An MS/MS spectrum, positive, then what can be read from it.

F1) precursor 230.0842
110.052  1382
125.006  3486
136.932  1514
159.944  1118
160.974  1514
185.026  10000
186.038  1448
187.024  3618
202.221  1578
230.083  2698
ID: Ion formula probably C10H16NO3S+. The call may need more than this one scan. RT = 74 s.
Assigned peaks: 125.006 C6H5OS+; 185.026 C8H9O3S+ (C2H7N lost); 230.083 C10H16NO3S+ precursor

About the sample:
Source: Homo sapiens
Acquired on: maXis impact HD
Preparation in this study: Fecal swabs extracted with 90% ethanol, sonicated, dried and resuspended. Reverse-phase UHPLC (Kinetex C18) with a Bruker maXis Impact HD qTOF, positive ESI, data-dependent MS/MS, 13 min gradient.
Extract: 90% ethanol-water
Method: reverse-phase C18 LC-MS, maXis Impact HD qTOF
Material: stool (fecal swab)
Dataset: American Gut Phase 1 - Metabolomics
Repository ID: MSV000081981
